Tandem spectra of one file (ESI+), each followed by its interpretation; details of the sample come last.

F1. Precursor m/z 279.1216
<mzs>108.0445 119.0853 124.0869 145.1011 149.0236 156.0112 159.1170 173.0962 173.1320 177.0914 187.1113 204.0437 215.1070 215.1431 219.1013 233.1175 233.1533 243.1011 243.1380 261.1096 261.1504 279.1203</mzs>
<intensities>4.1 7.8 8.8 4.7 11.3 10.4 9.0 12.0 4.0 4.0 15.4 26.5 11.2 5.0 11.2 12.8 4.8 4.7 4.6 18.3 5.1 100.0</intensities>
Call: Precursor loses 2 H2O to 243.1011, C2H4O2 to 219.1013. Low-mass fragments fit 173.1320 C13H17+, 159.1170 C12H15+, 145.1011 C11H13+, 119.0853 C9H11+. No confident formula. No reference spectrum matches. Observed at 2.5 min.

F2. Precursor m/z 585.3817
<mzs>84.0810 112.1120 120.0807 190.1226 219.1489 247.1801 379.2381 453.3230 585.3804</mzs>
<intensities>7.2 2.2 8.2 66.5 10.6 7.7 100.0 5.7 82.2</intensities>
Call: Low-mass fragments fit 120.0807 C8H10N+, 84.0810 C5H10N+. No confident formula. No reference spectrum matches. Observed at 3.9 min.

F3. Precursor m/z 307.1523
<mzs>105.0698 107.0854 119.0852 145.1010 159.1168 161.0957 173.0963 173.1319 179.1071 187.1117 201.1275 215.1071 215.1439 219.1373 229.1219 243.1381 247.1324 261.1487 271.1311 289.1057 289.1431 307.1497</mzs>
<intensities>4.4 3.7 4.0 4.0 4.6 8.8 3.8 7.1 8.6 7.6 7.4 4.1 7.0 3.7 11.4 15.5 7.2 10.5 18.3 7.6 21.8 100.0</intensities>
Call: Precursor loses 2 H2O to 271.1311, C2H4O2 to 247.1324. Low-mass fragments fit 173.1319 C13H17+, 159.1168 C12H15+, 145.1010 C11H13+, 119.0852 C9H11+, 107.0854 C8H11+, 105.0698 C8H9+. No confident formula. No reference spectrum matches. Observed at 2.7 min.

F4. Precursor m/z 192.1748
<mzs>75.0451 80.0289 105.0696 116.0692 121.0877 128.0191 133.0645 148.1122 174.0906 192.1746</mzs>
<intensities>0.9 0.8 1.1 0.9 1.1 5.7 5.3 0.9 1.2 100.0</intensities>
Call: Low-mass fragments fit 148.1122 C10H14N+, 105.0696 C8H9+. No confident formula. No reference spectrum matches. Observed at 2.6 min.

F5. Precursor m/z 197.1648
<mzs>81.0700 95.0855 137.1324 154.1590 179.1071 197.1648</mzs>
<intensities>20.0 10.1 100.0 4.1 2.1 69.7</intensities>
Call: Likely formula C11H20N2O ([M+H]+, ion C11H21N2O+). Estimated probability 0.86. Observed at 2.6 min.
Assigned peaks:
81.0700 C6H9+
95.0855 C7H11+
137.1324 C10H17+
154.1590 C10H20N+
197.1648 C11H21N2O+ precursor
Candidates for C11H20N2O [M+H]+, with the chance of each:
(1,7,7-trimethyl-2-bicyclo[2.2.1]heptanyl)urea, CC1(C)C2CCC1(C)C(NC(N)=O)C2 0.17
(1,3,3-trimethyl-2-bicyclo[2.2.1]heptanyl)urea, CC12CCC(C1)C(C)(C)C2NC(N)=O 0.16
(5-isocyanato-1,3,3-trimethylcyclohexyl)methanamine, CC1(C)CC(N=C=O)CC(C)(CN)C1 0.03
not listed 0.64

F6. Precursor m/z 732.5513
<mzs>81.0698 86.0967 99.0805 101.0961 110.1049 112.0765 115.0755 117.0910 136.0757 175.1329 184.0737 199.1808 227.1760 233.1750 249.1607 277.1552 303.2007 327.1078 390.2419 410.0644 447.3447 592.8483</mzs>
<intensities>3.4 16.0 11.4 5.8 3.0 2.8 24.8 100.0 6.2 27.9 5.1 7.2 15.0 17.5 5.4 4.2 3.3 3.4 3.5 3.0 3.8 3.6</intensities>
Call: [M+NH4]+ of C36H74O13, probably PPG (12), CC(O)COC(C)COC(C)COC(C)COC(C)COC(C)COC(C)COC(C)COC(C)COC(C)COC(C)COC(C)CO. Estimated probability 0.85. Observed at 5.0 min.
Assigned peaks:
99.0805 C6H11O+
101.0961 C6H13O+
115.0755 C6H11O2+
117.0910 C6H13O2+
175.1329 C9H19O3+
233.1750 C12H25O4+
Candidates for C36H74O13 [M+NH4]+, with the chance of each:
PPG (12), CC(O)COC(C)COC(C)COC(C)COC(C)COC(C)COC(C)COC(C)COC(C)COC(C)COC(C)COC(C)CO 0.85
not listed 0.15

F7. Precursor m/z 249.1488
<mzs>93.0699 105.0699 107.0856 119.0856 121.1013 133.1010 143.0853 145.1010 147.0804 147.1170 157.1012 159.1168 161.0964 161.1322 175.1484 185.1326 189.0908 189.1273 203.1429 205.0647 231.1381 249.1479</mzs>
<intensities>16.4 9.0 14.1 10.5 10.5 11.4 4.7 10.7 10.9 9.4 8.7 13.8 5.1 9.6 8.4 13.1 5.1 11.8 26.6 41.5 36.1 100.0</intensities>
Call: Likely formula C15H20O3 ([M+H]+, ion C15H21O3+). Estimated probability 0.77. Observed at 3.8 min.
Assigned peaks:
93.0699 C7H9+
105.0699 C8H9+
107.0856 C8H11+
119.0856 C9H11+
121.1013 C9H13+
133.1010 C10H13+
143.0853 C11H11+
145.1010 C11H13+
147.0804 C10H11O+
147.1170 C11H15+
157.1012 C12H13+
159.1168 C12H15+
161.0964 C11H13O+
161.1322 C12H17+
175.1484 C13H19+
185.1326 C14H17+
189.0908 C12H13O2+
189.1273 C13H17O+
203.1429 C14H19O+
231.1381 C15H19O2+
249.1479 C15H21O3+ precursor

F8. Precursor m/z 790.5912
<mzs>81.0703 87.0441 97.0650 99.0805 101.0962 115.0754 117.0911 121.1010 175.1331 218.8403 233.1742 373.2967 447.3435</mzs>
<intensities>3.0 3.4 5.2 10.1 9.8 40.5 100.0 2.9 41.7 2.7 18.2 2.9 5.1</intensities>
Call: [M+NH4]+ of C39H80O14, probably CC(O)COC(C)COC(C)COC(C)COC(C)COC(C)COC(C)COC(C)COC(C)COC(C)COC(C)COC(C)COC(C)CO. Estimated probability 0.76. Observed at 5.1 min.
Assigned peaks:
97.0650 C6H9O+
99.0805 C6H11O+
101.0962 C6H13O+
115.0754 C6H11O2+
117.0911 C6H13O2+
175.1331 C9H19O3+
233.1742 C12H25O4+
Candidates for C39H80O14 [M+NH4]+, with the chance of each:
CC(O)COC(C)COC(C)COC(C)COC(C)COC(C)COC(C)COC(C)COC(C)COC(C)COC(C)COC(C)COC(C)CO 0.76
not listed 0.24

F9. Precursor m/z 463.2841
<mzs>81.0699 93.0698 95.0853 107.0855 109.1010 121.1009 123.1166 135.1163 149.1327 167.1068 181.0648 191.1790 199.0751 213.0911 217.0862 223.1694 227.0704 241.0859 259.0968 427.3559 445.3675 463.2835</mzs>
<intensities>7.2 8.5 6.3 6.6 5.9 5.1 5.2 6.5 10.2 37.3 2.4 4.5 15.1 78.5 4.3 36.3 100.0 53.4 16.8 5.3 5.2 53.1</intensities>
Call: Formula candidates: C30H39O4+, score 0.77; C22H43N2O6S+, score 0.20. Top candidate: [M+H]+ of C30H38O4. If C30H39O4+: peaks explained: 259.0968 C15H15O4+, 241.0859 C15H13O3+, 227.0704 C14H11O3+, 223.1694 C14H23O2+, 217.0862 C13H13O3+, 213.0911 C14H13O2+, 199.0751 C13H11O2+, 191.1790 C14H23+, 167.1068 C10H15O2+, 149.1327 C11H17+, 135.1163 C10H15+, 123.1166 C9H15+, 121.1009 C9H13+, 109.1010 C8H13+, 107.0855 C8H11+, 95.0853 C7H11+, 93.0698 C7H9+, 81.0699 C6H9+. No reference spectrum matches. Observed at 5.7 min.

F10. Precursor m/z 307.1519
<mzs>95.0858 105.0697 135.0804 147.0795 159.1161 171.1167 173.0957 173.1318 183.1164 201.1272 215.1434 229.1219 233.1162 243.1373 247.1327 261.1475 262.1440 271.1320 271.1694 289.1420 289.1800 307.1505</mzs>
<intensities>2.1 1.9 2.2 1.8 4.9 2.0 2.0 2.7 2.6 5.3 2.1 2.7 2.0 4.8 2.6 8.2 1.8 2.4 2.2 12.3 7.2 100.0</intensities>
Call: Precursor loses H2O to 289.1420, 2 H2O to 271.1320, CH2O2 to 261.1475. Low-mass fragments fit 173.1318 C13H17+, 171.1167 C13H15+, 159.1161 C12H15+, 105.0697 C8H9+, 95.0858 C7H11+. No confident formula. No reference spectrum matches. Observed at 2.9 min.

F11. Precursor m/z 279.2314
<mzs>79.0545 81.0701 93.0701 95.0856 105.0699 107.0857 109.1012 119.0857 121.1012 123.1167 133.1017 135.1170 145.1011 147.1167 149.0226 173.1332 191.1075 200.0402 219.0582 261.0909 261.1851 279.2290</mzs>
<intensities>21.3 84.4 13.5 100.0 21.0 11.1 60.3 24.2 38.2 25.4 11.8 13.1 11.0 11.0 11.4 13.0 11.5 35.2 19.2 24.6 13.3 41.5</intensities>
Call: Probably FA 18:3, C18H30O2, as [M+H]+. Estimated probability 0.79. Observed at 4.6 min.
Assigned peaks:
79.0545 C6H7+
81.0701 C6H9+
93.0701 C7H9+
95.0856 C7H11+
105.0699 C8H9+
107.0857 C8H11+
109.1012 C8H13+
119.0857 C9H11+
121.1012 C9H13+
123.1167 C9H15+
133.1017 C10H13+
135.1170 C10H15+
145.1011 C11H13+
147.1167 C11H15+
279.2290 C18H31O2+ precursor

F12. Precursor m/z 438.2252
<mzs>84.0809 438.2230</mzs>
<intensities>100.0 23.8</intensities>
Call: Low-mass fragments fit 84.0809 C5H10N+. Possible markers: 84.0809 (lysine or pipecolate immonium). Formula candidates: C19H37NO8P+, score 0.16. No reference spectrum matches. Observed at 3.2 min.

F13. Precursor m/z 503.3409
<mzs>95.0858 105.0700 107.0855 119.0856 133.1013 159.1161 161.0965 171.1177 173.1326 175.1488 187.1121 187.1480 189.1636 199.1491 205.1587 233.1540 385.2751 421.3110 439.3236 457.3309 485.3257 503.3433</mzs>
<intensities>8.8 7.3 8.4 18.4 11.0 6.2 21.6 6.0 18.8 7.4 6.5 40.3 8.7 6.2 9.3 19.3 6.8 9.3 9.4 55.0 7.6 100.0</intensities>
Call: Precursor loses CH2O2 + H2O to 439.3236. Low-mass fragments fit 173.1326 C13H17+, 171.1177 C13H15+, 159.1161 C12H15+, 133.1013 C10H13+, 119.0856 C9H11+, 107.0855 C8H11+, 105.0700 C8H9+, 95.0858 C7H11+. No confident formula. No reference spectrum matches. Observed at 4.2 min.

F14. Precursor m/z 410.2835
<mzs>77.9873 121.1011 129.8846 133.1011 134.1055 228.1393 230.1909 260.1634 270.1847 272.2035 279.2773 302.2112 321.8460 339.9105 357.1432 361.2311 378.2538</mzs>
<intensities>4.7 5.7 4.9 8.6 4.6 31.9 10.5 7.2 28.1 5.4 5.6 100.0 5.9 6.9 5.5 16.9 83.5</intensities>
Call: [M+H]+ of C25H35N3O2, probably Marineosin a, COC1CC(c2ccc[nH]2)=NC12OC(C)CC1CCCCCCCc3ccc([nH]3)C12. Likely class: Oxanes. Estimated probability 0.84. Observed at 4.5 min.
Assigned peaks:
121.1011 C9H13+
133.1011 C10H13+
228.1393 C15H18NO+
230.1909 C16H24N+
260.1634 C16H22NO2+
270.1847 C18H24NO+
302.2112 C19H28NO2+
378.2538 C24H32N3O+
Candidates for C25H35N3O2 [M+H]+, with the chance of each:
Marineosin a, COC1CC(c2ccc[nH]2)=NC12OC(C)CC1CCCCCCCc3ccc([nH]3)C12 0.84
not listed 0.16

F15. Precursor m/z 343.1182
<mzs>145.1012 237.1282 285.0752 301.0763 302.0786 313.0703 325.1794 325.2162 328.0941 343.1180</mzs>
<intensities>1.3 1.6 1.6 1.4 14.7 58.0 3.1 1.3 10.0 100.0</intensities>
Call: [M+H]+ of C19H18O6; probably 6-Demethoxytangeretin, COc1ccc(-c2cc(=O)c3c(OC)cc(OC)c(OC)c3o2)cc1 or a near isomer. Estimated probability 0.86. Observed at 4.1 min.
Assigned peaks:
302.0786 C16H14O6+•
313.0703 C17H13O6+
328.0941 C18H16O6+•
343.1180 C19H19O6+ precursor
Candidates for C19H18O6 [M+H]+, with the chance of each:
6-Demethoxytangeretin, COc1ccc(-c2cc(=O)c3c(OC)cc(OC)c(OC)c3o2)cc1 0.24
Scutellarein tetramethyl ether, COc1ccc(-c2cc(=O)c3c(OC)c(OC)c(OC)cc3o2)cc1 0.08
not listed 0.68

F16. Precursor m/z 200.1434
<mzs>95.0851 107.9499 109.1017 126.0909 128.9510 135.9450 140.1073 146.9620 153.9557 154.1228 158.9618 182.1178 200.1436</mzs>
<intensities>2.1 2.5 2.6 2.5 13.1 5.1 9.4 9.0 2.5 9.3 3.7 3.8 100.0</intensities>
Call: Low-mass fragments fit 109.1017 C8H13+, 95.0851 C7H11+. No confident formula. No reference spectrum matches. Observed at 2.6 min.

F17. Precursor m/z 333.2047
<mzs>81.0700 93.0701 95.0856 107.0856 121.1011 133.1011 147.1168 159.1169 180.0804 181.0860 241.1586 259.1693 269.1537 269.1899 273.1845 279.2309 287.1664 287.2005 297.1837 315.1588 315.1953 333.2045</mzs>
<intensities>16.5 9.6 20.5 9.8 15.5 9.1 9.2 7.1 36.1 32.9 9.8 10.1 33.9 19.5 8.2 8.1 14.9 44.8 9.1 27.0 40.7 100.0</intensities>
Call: Best ion formula, uncertain: C20H29O4+. Estimated probability 0.79. Observed at 4.4 min.
Assigned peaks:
81.0700 C6H9+
93.0701 C7H9+
95.0856 C7H11+
107.0856 C8H11+
121.1011 C9H13+
133.1011 C10H13+
147.1168 C11H15+
159.1169 C12H15+
181.0860 C10H13O3+
241.1586 C17H21O+
259.1693 C17H23O2+
269.1537 C18H21O2+
269.1899 C19H25O+
273.1845 C18H25O2+
287.2005 C19H27O2+
297.1837 C20H25O2+
315.1953 C20H27O3+
333.2045 C20H29O4+ precursor

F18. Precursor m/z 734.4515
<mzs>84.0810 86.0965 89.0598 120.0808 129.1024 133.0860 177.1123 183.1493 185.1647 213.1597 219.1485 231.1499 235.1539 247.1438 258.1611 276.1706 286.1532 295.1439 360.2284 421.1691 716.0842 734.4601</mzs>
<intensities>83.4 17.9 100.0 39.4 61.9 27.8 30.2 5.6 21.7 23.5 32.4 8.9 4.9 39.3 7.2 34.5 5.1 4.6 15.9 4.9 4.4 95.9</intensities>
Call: Low-mass fragments fit 120.0808 C8H10N+, 89.0598 C4H9O2+, 86.0965 C5H12N+, 84.0810 C5H10N+. Possible markers: 120.0808 (phenylalanine immonium), 89.0598 (polyethylene glycol unit), 86.0965 (leucine or isoleucine immonium). No confident formula. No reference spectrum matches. Observed at 4.2 min.

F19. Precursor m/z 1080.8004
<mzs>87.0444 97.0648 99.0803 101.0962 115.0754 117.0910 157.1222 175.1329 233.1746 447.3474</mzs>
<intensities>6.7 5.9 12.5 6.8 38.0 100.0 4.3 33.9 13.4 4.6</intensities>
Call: [M+NH4]+ of C54H110O19; best candidate, uncertain: CC(O)COC(C)COC(C)COC(C)COC(C)COC(C)COC(C)COC(C)COC(C)COC(C)COC(C)COC(C)COC(C)COC(C)COC(C)COC(C)COC(C)COC(C)CO. Estimated probability 0.64. Observed at 5.6 min.
Assigned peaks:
87.0444 C4H7O2+
97.0648 C6H9O+
99.0803 C6H11O+
101.0962 C6H13O+
115.0754 C6H11O2+
117.0910 C6H13O2+
157.1222 C9H17O2+
175.1329 C9H19O3+
233.1746 C12H25O4+
447.3474 C28H47O4+
Candidates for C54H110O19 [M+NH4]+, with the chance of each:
CC(O)COC(C)COC(C)COC(C)COC(C)COC(C)COC(C)COC(C)COC(C)COC(C)COC(C)COC(C)COC(C)COC(C)COC(C)COC(C)COC(C)COC(C)CO 0.64
not listed 0.36

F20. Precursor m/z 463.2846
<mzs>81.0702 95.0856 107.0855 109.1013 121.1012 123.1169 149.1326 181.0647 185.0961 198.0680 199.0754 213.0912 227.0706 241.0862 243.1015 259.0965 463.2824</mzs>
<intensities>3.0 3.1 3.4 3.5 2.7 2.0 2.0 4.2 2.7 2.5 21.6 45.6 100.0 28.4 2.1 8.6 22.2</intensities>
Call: Formula candidates: C30H39O4+, score 0.68. Top candidate: [M+H]+ of C30H38O4. If C30H39O4+: fragment formulas: 259.0965 C15H15O4+, 241.0862 C15H13O3+, 227.0706 C14H11O3+, 213.0912 C14H13O2+, 199.0754 C13H11O2+, 181.0647 C13H9O+. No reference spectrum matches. Observed at 5.4 min.

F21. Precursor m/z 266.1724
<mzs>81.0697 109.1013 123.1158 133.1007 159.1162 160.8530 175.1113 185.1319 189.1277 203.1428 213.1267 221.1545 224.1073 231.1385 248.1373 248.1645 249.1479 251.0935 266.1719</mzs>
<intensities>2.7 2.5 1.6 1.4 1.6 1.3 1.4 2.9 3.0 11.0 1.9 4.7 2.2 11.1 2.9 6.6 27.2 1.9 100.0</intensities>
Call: Best ion formula, uncertain: C13H25NNaO3+. This ion alone may not settle the call. Observed at 3.7 min.

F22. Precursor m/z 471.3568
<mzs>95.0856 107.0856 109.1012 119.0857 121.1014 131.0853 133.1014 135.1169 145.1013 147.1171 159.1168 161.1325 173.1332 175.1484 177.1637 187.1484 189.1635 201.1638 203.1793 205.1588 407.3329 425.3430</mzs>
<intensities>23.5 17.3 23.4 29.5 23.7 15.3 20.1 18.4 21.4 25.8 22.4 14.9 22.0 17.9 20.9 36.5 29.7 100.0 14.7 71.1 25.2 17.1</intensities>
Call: Low-mass fragments fit 173.1332 C13H17+, 161.1325 C12H17+, 159.1168 C12H15+, 147.1171 C11H15+, 145.1013 C11H13+, 135.1169 C10H15+, 133.1014 C10H13+, 131.0853 C10H11+, 121.1014 C9H13+, 119.0857 C9H11+, 109.1012 C8H13+, 107.0856 C8H11+, 95.0856 C7H11+. Formula candidates: C29H47N2O3+, score 0.29. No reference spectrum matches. Observed at 4.8 min.

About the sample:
The study covers: Pseudomonas, Bacillus, Melon
Instrument: Q Exactive
Study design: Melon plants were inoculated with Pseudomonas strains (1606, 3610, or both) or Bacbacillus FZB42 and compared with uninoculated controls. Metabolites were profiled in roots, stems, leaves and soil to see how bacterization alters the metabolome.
Sample: material: soil; treatment: uninoculated control
Project: bacterized plants
MassIVE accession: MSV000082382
